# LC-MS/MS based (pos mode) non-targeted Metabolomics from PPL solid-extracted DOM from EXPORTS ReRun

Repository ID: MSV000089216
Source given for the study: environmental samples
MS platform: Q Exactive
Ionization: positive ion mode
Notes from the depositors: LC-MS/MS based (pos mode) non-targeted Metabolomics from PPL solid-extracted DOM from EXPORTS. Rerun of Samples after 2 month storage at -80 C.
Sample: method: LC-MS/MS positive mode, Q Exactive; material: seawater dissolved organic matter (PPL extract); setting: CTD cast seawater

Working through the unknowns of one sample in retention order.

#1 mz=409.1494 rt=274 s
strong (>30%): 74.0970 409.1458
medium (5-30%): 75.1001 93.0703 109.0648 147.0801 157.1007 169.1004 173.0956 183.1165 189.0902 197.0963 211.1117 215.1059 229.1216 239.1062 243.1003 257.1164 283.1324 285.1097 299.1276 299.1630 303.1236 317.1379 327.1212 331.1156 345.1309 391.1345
Ion formula probably C20H25O9+. This scan alone may not settle the call.

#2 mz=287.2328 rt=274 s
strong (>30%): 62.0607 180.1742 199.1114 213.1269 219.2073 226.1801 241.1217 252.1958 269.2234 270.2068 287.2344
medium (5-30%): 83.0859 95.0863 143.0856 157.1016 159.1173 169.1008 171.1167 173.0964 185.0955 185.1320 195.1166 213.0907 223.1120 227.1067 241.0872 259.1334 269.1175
Likely formula C15H30N2O3 ([M+H]+, ion C15H31N2O3+). Estimated probability 0.90.
Assigned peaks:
  m/z 287.2344 C15H31N2O3+ precursor
  m/z 270.2068 C15H28NO3+ (NH3 lost)
  m/z 269.2234 C15H29N2O2+ (H2O lost)
  m/z 252.1958 C15H26NO2+ (H2O + NH3 lost)
  m/z 226.1801 C13H24NO2+ (C2H7NO lost)
  m/z 219.2073 C11H27N2O2+ (C4H4O lost)
  m/z 159.1173 C12H15+ (C3H16N2O3 lost)
  m/z 157.1016 C12H13+ (C3H18N2O3 lost)
  m/z 143.0856 C11H11+ (C4H20N2O3 lost)
  m/z 95.0863 C7H11+ (C8H20N2O3 lost)
  m/z 83.0859 C6H11+
  m/z 62.0607 C2H8NO+
Structure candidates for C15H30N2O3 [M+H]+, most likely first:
  NC(=O)CCCCCCCCCCCC(=O)NCCO (in silico), p=13%
  other, p=87%

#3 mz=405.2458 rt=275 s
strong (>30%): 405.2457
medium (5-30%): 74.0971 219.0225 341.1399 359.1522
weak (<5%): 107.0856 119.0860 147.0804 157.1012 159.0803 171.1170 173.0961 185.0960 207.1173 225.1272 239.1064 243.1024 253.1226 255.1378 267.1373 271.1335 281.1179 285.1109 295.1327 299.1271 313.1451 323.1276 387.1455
Composition C18H38NaO8+; not identified further. This ion alone may not settle the call.

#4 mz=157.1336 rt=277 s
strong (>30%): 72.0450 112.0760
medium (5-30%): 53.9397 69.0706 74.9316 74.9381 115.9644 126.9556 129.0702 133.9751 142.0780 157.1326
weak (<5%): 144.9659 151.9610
Ion formula probably C8H17N2O+. This spectrum alone may not be enough to confirm it. Estimated probability 0.80.
Assigned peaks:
  m/z 157.1326 C8H17N2O+ precursor
  m/z 112.0760 C6H10NO+ (C2H7N lost)
  m/z 72.0450 C3H6NO+ (C5H11N lost)
  m/z 69.0706 C5H9+ (C3H8N2O lost)
Structure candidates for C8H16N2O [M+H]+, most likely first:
  N,N-dimethylpiperidine-1-carboxamide, CN(C)C(=O)N1CCCCC1, p=31%
  other, p=69%

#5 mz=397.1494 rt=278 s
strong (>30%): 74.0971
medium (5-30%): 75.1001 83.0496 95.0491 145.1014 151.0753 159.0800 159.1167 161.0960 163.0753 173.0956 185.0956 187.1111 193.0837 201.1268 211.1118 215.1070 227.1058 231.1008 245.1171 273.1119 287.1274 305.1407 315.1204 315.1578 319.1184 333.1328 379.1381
Composition C19H25O9+; not identified further. This scan alone may not settle the call.

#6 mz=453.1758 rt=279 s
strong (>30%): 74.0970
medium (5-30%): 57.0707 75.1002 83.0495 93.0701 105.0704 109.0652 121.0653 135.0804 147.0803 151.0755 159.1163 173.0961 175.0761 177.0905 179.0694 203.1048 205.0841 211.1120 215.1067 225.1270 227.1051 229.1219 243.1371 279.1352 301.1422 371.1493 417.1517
Ion formula probably C22H29O10+. This ion alone may not settle the call. Much of the strong signal is not assigned to this ion.

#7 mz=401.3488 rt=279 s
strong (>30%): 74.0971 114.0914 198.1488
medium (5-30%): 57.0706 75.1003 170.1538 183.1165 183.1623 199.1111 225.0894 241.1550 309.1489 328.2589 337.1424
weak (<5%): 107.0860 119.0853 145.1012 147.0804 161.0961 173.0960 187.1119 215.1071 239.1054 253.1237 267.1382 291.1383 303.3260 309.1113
Fragments with one fitting formula: 114.0914 C6H12NO+, 74.0971 C4H12N+.

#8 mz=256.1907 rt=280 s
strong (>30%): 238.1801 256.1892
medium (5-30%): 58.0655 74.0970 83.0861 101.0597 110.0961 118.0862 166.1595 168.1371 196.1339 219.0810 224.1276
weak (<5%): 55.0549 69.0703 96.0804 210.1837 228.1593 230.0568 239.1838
Mass differences fit H2O to 238.1801. Ranked ion formulas (unconfirmed): C14H26NO3+ 0.90. Top candidate: [M+H]+ of C14H25NO3. Assuming C14H26NO3+: peaks explained: 238.1801 C14H24NO2+, 196.1339 C11H18NO2+, 166.1595 C11H20N+, 118.0862 C5H12NO2+, 110.0961 C7H12N+, 101.0597 C5H9O2+, 83.0861 C6H11+, 74.0970 C4H12N+, 58.0655 C3H8N+.

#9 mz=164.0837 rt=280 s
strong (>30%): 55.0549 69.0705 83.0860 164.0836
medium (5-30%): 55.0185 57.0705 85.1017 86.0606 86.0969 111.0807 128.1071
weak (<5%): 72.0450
Mass differences fit HCl to 128.1071. Fragments with one fitting formula: 128.1071 C7H14NO+, 111.0807 C7H11O+, 86.0969 C5H12N+, 86.0606 C4H8NO+, 85.1017 C6H13+, 83.0860 C6H11+, 69.0705 C5H9+.

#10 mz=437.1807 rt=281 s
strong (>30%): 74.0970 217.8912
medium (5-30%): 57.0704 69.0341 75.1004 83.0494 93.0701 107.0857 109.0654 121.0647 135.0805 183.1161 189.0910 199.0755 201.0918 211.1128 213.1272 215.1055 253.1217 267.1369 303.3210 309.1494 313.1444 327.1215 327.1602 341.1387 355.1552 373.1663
Ion formula probably C22H29O9+.

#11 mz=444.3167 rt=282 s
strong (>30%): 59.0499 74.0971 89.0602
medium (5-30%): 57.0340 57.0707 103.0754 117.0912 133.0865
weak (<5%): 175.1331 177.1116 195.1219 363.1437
Ion formula probably C20H46NO9+. Estimated probability 0.65.
Assigned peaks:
  m/z 175.1331 C9H19O3+
  m/z 133.0865 C6H13O3+
  m/z 117.0912 C6H13O2+
  m/z 103.0754 C5H11O2+
  m/z 89.0602 C4H9O2+
  m/z 59.0499 C3H7O+
  m/z 57.0707 C4H9+
  m/z 57.0340 C3H5O+

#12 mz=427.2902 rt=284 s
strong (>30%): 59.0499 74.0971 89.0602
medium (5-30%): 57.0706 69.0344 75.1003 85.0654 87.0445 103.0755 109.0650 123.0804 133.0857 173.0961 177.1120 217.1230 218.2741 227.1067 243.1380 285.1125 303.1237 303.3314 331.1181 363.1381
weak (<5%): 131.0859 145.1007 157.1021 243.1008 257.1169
Fragments with one fitting formula: 123.0804 C8H11O+, 109.0650 C7H9O+, 103.0755 C5H11O2+, 89.0602 C4H9O2+, 87.0445 C4H7O2+, 85.0654 C5H9O+, 74.0971 C4H12N+.

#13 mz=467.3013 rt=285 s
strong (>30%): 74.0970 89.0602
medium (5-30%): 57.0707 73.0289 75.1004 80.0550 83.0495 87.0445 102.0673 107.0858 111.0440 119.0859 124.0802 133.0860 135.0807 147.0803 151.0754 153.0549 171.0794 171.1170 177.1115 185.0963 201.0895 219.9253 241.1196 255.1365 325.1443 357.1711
Fragments with one fitting formula: 171.1170 C13H15+, 153.0549 C8H9O3+, 135.0807 C9H11O+, 133.0860 C6H13O3+, 119.0859 C9H11+, 111.0440 C6H7O2+, 107.0858 C8H11+, 89.0602 C4H9O2+, 87.0445 C4H7O2+, 83.0495 C5H7O+, 74.0970 C4H12N+, 73.0289 C3H5O2+.

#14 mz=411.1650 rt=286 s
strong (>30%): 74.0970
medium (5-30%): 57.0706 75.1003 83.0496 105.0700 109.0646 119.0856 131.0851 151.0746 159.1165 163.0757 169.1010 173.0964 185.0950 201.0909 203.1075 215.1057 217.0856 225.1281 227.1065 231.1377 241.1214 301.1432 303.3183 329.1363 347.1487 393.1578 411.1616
Likely formula C20H26O9 ([M+H]+, ion C20H27O9+). Much of the strong signal is not assigned to this ion.

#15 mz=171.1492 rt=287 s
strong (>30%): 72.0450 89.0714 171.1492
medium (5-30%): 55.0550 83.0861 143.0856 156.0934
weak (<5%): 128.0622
Likely formula C9H18N2O ([M+H]+, ion C9H19N2O+). Estimated probability 0.89.
Assigned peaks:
  m/z 171.1492 C9H19N2O+ precursor
  m/z 89.0714 C3H9N2O+ (C6H10 lost)
  m/z 83.0861 C6H11+ (C3H8N2O lost)
  m/z 72.0450 C3H6NO+ (C6H13N lost)
  m/z 55.0550 C4H7+ (C5H12N2O lost)
Structure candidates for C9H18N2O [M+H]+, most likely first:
  3-Cyclohexyl-1,1-dimethylurea, CN(C)C(=O)NC1CCCCC1, p=14%
  other, p=86%

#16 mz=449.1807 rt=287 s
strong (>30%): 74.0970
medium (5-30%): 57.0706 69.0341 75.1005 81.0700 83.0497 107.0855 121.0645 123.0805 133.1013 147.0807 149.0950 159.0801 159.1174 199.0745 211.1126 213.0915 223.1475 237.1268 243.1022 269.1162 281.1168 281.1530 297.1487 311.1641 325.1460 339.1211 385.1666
Ion formula probably C23H29O9+. Estimated probability 0.60.
Assigned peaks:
  m/z 385.1666 C22H25O6+ (CH2O2 + H2O lost)
  m/z 311.1641 C20H23O3+ (C3H6O6 lost)
  m/z 297.1487 C19H21O3+ (C4H8O6 lost)
  m/z 243.1022 C15H15O3+
  m/z 213.0915 C14H13O2+
  m/z 211.1126 C15H15O+
  m/z 159.1174 C12H15+
  m/z 159.0801 C11H11O+
  m/z 147.0807 C10H11O+
  m/z 133.1013 C10H13+
  m/z 123.0805 C8H11O+
  m/z 121.0645 C8H9O+
  m/z 107.0855 C8H11+
  m/z 83.0497 C5H7O+
  m/z 81.0700 C6H9+
  m/z 69.0341 C4H5O+
  m/z 57.0706 C4H9+

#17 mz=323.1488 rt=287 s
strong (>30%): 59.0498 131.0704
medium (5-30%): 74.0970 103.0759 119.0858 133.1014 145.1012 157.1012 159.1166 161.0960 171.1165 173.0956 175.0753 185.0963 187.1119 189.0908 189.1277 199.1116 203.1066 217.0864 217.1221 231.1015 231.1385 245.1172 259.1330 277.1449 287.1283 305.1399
Likely formula C17H22O6 ([M+H]+, ion C17H23O6+). Estimated probability 0.89.
Assigned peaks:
  m/z 305.1399 C17H21O5+ (H2O lost)
  m/z 287.1283 C17H19O4+ (2 H2O lost)
  m/z 277.1449 C16H21O4+ (CH2O2 lost)
  m/z 259.1330 C16H19O3+ (CH2O2 + H2O lost)
  m/z 245.1172 C15H17O3+ (C2H6O3 lost)
  m/z 231.1385 C15H19O2+ (C2H4O4 lost)
  m/z 231.1015 C14H15O3+ (C3H8O3 lost)
  m/z 217.1221 C14H17O2+ (C3H6O4 lost)
  m/z 217.0864 C13H13O3+ (C4H10O3 lost)
  m/z 203.1066 C13H15O2+ (C4H8O4 lost)
  m/z 199.1116 C14H15O+ (C3H8O5 lost)
  m/z 189.1277 C13H17O+ (C4H6O5 lost)
  m/z 189.0908 C12H13O2+ (C5H10O4 lost)
  m/z 187.1119 C13H15O+ (C4H8O5 lost)
  m/z 185.0963 C13H13O+ (C4H10O5 lost)
  m/z 175.0753 C11H11O2+ (C6H12O4 lost)
  m/z 171.1165 C13H15+ (C4H8O6 lost)
  m/z 161.0960 C11H13O+ (C6H10O5 lost)
  m/z 159.1166 C12H15+ (C5H8O6 lost)
  m/z 157.1012 C12H13+ (C5H10O6 lost)
  m/z 145.1012 C11H13+ (C6H10O6 lost)
  m/z 133.1014 C10H13+ (C7H10O6 lost)
  m/z 131.0704 C6H11O3+ (C11H12O3 lost)
  m/z 119.0858 C9H11+
  m/z 103.0759 C5H11O2+
  m/z 59.0498 C3H7O+

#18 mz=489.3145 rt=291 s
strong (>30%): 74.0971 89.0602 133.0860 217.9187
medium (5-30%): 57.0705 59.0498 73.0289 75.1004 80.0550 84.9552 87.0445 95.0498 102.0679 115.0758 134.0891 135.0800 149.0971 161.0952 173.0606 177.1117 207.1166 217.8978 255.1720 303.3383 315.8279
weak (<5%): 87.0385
Likely formula C11H23NO4 ([2M+Na]+, ion C22H46N2NaO8+). This ion alone may not settle the call. Estimated probability 0.72.
Assigned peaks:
  m/z 207.1166 C16H15+
  m/z 177.1117 C8H17O4+
  m/z 173.0606 C11H9O2+
  m/z 149.0971 C10H13O+
  m/z 135.0800 C9H11O+
  m/z 133.0860 C6H13O3+
  m/z 115.0758 C6H11O2+
  m/z 95.0498 C6H7O+
  m/z 89.0602 C4H9O2+
  m/z 87.0445 C4H7O2+
  m/z 74.0971 C4H12N+
  m/z 73.0289 C3H5O2+
  m/z 59.0498 C3H7O+
  m/z 57.0705 C4H9+

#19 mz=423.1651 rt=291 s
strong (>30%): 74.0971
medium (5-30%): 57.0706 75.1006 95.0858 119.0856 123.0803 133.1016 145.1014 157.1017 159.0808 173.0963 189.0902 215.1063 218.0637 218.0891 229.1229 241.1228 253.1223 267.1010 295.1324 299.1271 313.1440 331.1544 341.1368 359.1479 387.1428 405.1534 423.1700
Composition C21H27O9+; not identified further. This scan alone may not settle the call.
